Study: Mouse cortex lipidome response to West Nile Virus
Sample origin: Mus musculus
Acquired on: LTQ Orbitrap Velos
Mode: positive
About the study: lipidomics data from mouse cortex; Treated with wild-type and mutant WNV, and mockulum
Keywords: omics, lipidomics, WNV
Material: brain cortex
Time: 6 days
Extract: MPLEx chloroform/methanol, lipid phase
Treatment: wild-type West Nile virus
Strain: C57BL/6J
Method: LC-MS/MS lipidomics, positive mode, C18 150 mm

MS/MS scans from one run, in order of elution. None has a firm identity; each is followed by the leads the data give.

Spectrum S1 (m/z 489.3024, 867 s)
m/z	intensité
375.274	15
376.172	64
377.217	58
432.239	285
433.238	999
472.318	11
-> Tentative composition C29H44O4P+. The selected precursor is its M+2 isotope peak.

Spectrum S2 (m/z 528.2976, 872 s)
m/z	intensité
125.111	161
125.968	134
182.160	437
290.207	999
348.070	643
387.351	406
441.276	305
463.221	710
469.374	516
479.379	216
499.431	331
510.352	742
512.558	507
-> Tentative composition C27H45NO7P+. The selected precursor is its M+2 isotope peak.

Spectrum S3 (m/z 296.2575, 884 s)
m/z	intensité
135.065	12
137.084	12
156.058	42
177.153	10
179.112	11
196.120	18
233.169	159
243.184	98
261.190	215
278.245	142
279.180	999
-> Composition C18H34NO2+; not identified further. This scan alone may not settle the call. Much of the strong signal is not assigned to this ion.

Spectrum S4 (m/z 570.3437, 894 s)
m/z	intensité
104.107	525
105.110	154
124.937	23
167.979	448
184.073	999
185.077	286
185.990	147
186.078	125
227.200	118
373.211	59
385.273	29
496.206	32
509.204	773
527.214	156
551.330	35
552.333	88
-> Tentative composition C30H51NO7P+. The selected precursor is its M+2 isotope peak.

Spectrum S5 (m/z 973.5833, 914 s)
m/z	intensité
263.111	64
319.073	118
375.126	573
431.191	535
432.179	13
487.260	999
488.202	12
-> Tentative composition C58H87O8P2+. This scan alone may not settle the call. (p = 0.82).
Candidates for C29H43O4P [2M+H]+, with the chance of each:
  CC(C)(C)c1cc2c(c(C(C)(C)C)c1)OP(=O)(O)Oc1c(cc(C(C)(C)C)cc1C(C)(C)C)C2: 0.30
  not listed: 0.70
Peak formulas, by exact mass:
  m/z 319.073 C16H16O5P+
  m/z 375.126 C20H25O3P2+

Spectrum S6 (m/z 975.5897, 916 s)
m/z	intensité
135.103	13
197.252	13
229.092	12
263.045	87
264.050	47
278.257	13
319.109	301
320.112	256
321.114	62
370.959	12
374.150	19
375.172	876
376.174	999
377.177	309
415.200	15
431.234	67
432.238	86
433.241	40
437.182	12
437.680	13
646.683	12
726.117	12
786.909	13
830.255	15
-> Tentative composition C58H87O8P2+. The selected precursor is its M+2 isotope peak.

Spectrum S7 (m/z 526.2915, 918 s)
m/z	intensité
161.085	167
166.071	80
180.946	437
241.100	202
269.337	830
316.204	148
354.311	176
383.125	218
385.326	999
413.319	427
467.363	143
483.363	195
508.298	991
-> Composition C27H45NO7P+; not identified further. This scan alone may not settle the call.

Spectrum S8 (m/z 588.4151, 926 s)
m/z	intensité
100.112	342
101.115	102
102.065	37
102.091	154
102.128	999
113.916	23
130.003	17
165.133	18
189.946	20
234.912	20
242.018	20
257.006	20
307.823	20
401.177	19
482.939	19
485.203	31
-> Small ions: 102.128 C6H16N+, 102.091 C5H12NO+, 100.112 C6H14N+. No confident formula. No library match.
